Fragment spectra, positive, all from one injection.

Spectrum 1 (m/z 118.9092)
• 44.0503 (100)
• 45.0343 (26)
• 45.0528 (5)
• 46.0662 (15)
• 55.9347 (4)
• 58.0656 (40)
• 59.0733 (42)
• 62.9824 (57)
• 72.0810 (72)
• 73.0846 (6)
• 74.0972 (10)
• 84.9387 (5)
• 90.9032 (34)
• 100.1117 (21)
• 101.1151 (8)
No confident match or formula.

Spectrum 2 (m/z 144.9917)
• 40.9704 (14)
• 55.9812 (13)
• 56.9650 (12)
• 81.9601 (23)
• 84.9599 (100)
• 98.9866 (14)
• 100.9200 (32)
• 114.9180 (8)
Reads as inorganic or metal-containing ion. Confidence 0.80.

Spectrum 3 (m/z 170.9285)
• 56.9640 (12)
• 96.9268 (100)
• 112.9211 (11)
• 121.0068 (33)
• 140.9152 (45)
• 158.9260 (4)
Reads as inorganic or metal-containing ion. Confidence 0.80.

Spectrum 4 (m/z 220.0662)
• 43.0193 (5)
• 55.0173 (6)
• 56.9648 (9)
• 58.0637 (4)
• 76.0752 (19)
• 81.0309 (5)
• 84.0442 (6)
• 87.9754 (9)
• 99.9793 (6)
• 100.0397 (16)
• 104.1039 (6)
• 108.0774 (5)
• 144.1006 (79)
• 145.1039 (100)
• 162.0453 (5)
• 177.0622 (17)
Fragments with one fitting formula: 100.0397 C4H6NO2+.

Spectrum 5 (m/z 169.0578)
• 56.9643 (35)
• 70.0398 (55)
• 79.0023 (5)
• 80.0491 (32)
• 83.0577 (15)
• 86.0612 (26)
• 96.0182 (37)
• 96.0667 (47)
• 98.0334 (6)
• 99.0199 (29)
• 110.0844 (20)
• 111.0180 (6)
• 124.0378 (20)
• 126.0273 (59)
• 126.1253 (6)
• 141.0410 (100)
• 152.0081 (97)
Precursor loses C3H2O3 to 83.0577. Fragments with one fitting formula: 111.0180 C4H3N2O2+, 96.0182 C3H2N3O+.

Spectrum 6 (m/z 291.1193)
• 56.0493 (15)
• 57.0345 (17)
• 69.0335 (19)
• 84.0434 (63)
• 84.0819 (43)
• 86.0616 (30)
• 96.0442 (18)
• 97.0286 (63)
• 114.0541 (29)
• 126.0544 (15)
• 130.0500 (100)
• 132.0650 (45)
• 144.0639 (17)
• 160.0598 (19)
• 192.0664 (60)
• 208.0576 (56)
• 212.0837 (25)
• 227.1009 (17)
Tentative composition C11H19N2O7+. Likely class: Carboxylic acids and derivatives. Confidence 0.81.

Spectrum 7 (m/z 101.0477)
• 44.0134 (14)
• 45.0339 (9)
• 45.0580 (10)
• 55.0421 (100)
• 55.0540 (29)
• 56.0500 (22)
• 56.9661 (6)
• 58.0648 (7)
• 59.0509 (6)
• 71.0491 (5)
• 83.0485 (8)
Precursor loses CH2O2 to 55.0421. Fragments with one fitting formula: 56.0500 C3H6N+, 55.0540 C4H7+, 45.0339 C2H5O+.

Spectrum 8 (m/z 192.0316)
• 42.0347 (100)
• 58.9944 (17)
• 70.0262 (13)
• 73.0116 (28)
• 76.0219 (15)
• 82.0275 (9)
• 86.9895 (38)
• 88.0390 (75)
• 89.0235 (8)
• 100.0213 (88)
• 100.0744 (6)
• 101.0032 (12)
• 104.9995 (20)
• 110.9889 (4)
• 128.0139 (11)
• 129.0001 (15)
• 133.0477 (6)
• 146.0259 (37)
[M+H]+ of C6H9NO4S; best candidate, uncertain: 2-methyl-1,3-thiazolidine-2,4-dicarboxylic acid, CC1(C(=O)O)NC(C(=O)O)CS1. Likely class: Carboxylic acids and derivatives. Confidence 0.55.
Candidates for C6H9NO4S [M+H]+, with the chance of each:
2-methyl-1,3-thiazolidine-2,4-dicarboxylic acid, CC1(C(=O)O)NC(C(=O)O)CS1 (0.55)
2-(carboxymethyl)-1,3-thiazolidine-4-carboxylic acid, O=C(O)CC1NC(C(=O)O)CS1 (0.06)
thiomorpholine-3,5-dicarboxylic acid, O=C(O)C1CSCC(C(=O)O)N1 (0.06)
thiomorpholine-2,5-dicarboxylic acid, O=C(O)C1CSC(C(=O)O)CN1 (0.05)
2-methyl-1,3-thiazolidine-2,5-dicarboxylic acid, CC1(C(=O)O)NCC(C(=O)O)S1 (0.04)
not listed (0.24)

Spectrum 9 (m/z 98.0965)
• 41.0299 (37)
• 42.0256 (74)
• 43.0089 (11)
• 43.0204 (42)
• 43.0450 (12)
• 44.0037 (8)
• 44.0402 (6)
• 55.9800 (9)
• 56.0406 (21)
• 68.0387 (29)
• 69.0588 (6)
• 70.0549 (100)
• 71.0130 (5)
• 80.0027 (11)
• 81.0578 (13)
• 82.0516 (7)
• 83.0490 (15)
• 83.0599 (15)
Tentative composition C6H12N+. Some main peaks are unassigned, so the spectrum may be mixed.

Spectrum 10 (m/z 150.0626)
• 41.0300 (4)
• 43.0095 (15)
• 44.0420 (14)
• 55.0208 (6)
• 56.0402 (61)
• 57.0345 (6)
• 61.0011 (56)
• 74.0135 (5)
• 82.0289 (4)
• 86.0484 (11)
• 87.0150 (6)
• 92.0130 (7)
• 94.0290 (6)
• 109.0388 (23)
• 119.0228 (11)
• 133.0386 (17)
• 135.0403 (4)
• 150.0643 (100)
Fragments with one fitting formula: 82.0289 C4H4NO+.

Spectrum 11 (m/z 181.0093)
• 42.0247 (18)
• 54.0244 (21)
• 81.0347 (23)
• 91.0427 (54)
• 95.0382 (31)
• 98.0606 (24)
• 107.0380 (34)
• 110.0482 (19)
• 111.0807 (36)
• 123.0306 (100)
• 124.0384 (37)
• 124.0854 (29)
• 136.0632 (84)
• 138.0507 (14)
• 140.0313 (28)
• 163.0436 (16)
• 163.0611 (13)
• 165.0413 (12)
No annotation.

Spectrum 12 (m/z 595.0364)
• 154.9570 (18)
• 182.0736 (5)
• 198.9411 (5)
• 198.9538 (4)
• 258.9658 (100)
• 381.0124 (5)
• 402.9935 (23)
Reads as inorganic or metal-containing ion. Confidence 0.80.

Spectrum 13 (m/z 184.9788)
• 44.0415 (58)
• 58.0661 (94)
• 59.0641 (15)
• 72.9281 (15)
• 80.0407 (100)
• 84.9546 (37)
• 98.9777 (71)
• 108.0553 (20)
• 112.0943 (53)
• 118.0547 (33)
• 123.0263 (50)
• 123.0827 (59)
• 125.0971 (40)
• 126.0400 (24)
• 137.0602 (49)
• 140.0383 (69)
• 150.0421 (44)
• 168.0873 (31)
Precursor loses C3H2O3 to 98.9777.

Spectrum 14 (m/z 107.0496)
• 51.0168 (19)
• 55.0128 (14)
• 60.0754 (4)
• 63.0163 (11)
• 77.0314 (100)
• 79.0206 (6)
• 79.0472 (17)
Ion formula C7H7O+; adduct and structure open. Some main peaks are unassigned, so the spectrum may be mixed.

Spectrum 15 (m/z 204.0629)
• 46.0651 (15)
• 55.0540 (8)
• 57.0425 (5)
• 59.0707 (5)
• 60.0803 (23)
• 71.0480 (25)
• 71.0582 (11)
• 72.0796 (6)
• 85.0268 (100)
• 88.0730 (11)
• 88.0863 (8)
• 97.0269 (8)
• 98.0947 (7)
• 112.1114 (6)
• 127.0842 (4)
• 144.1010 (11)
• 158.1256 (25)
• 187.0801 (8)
Tentative composition C9H11NNaO3+. Confidence 0.57.

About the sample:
Source: Homo sapiens
MS platform: 6545 Q-TOF LC/MS
Project: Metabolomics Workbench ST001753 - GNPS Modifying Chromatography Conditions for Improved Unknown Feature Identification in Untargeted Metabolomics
Tags: GNPS
Repository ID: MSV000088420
